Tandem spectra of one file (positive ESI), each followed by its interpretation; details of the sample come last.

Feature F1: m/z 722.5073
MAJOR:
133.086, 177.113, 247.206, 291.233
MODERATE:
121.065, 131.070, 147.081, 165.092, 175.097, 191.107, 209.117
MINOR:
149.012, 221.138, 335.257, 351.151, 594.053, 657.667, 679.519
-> Tentatively CCCCCCCCCc1ccc(OCCOCCOCCOCCOCCOCCOCCOCCOCCOCCOCCO)cc1 or a related isomer (C37H68O12, [M+NH4]+). Class: Phenol ethers. (p = 0.52). RT = 842 s.
Peaks:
m/z 121.065 C8H9O+
m/z 131.070 C6H11O3+
m/z 133.086 C6H13O3+
m/z 147.081 C10H11O+
m/z 165.092 C10H13O2+
m/z 175.097 C8H15O4+
m/z 177.113 C8H17O4+
m/z 191.107 C12H15O2+
m/z 209.117 C12H17O3+
m/z 221.138 C10H21O5+
m/z 247.206 C17H27O+
m/z 291.233 C19H31O2+
m/z 335.257 C21H35O3+
Chance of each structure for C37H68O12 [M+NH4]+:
CCCCCCCCCc1ccc(OCCOCCOCCOCCOCCOCCOCCOCCOCCOCCOCCO)cc1 0.39
CCCCCCC(C)(C)c1ccc(OCCOCCOCCOCCOCCOCCOCCOCCOCCOCCOCCO)cc1 0.05
CCC(C)CCC(CC)c1ccc(OCCOCCOCCOCCOCCOCCOCCOCCOCCOCCOCCO)cc1 0.05
CCCCCC(C)(CC)c1ccc(OCCOCCOCCOCCOCCOCCOCCOCCOCCOCCOCCO)cc1 0.04
none of these 0.47

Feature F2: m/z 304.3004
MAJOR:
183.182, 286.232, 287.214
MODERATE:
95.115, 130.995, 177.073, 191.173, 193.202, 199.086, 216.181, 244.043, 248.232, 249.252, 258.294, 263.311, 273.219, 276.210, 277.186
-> Tentative composition C21H38N+. Much of the strong signal is not assigned to this ion. RT = 845 s

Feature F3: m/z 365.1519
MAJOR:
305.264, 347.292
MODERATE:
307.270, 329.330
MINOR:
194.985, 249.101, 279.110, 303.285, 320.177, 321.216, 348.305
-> Tentative composition C24H22NaO2+. Another ion of the same compound would help confirm this. Much of the strong signal is not assigned to this ion. RT = 852 s

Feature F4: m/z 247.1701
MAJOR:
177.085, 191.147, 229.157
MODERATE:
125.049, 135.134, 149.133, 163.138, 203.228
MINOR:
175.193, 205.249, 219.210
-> The ion is C16H23O2+. This scan alone may not settle the call. Much of the strong signal is not assigned to this ion. RT = 855 s

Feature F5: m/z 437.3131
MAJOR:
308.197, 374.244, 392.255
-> Tentative composition C23H41N4O4+. (p = 0.54). RT = 863 s.
Peaks:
m/z 308.197 C16H26N3O3+
m/z 374.244 C21H32N3O3+
m/z 392.255 C21H34N3O4+

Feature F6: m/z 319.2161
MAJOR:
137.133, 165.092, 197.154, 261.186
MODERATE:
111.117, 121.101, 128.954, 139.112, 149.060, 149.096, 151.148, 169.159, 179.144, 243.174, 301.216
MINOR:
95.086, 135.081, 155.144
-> Low-mass fragments fit 169.159 C11H21O+, 155.144 C10H19O+, 151.148 C11H19+, 139.112 C9H15O+, 137.133 C10H17+, 121.101 C9H13+, 111.117 C8H15+, 95.086 C7H11+. RT = 875 s

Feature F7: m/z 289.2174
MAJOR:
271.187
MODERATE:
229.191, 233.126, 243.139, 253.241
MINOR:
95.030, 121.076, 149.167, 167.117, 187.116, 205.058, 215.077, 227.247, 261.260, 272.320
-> The ion is C19H29O2+. This scan alone may not settle the call. Much of the strong signal is not assigned to this ion. RT = 883 s

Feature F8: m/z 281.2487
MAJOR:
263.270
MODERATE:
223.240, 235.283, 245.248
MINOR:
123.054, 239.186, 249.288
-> The ion is C18H33O2+. This scan alone may not settle the call. Much of the strong signal is not assigned to this ion. RT = 886 s

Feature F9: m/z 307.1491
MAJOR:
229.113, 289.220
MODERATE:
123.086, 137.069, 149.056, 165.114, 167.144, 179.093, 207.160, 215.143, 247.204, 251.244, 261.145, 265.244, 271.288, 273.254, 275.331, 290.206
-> Tentative composition C24H19+. This scan alone may not settle the call. Much of the strong signal is not assigned to this ion. RT = 894 s

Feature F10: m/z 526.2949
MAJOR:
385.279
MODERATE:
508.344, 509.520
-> Tentative composition C27H45NO7P+. This scan alone may not settle the call. RT = 938 s

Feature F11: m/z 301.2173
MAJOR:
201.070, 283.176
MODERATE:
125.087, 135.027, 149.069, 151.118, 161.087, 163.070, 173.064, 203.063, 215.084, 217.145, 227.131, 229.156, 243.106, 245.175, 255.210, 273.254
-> The ion is C20H29O2+. This scan alone may not settle the call. Much of the strong signal is not assigned to this ion. RT = 941 s

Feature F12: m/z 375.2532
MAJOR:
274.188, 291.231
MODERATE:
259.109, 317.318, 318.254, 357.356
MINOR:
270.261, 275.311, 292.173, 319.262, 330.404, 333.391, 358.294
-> Tentative composition C23H35O4+. Much of the strong signal is not assigned to this ion. RT = 943 s

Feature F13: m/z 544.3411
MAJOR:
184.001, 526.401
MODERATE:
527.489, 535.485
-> Tentative composition C28H51NO7P+. Much of the strong signal is not assigned to this ion. RT = 951 s

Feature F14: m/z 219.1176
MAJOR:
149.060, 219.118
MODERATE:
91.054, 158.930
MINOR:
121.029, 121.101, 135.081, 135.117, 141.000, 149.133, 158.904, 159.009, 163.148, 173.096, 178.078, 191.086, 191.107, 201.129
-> Not annotated. RT = 960 s

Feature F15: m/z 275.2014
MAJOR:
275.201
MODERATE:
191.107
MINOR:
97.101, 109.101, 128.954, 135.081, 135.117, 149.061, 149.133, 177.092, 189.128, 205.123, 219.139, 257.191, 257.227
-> C18H27O2+; most likely C18H26O2 as [M+H]+. No structure assigned. (p = 0.84). RT = 978 s.
Peaks:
m/z 97.101 C7H13+
m/z 109.101 C8H13+
m/z 135.081 C9H11O+
m/z 135.117 C10H15+
m/z 149.061 C9H9O2+
m/z 149.133 C11H17+
m/z 189.128 C13H17O+
m/z 191.107 C12H15O2+
m/z 205.123 C13H17O2+
m/z 257.191 C18H25O+
m/z 275.201 precursor

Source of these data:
Organism: Homo sapiens
MS platform: LTQ Orbitrap Velos
Preparation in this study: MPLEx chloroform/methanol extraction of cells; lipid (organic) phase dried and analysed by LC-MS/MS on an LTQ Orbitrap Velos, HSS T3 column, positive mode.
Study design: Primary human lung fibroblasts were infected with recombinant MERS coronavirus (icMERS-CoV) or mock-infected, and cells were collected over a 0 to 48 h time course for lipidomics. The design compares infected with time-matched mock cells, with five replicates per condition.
Material: primary lung fibroblasts
Treatment: mock infection (no virus)
Time: 12 h
Method: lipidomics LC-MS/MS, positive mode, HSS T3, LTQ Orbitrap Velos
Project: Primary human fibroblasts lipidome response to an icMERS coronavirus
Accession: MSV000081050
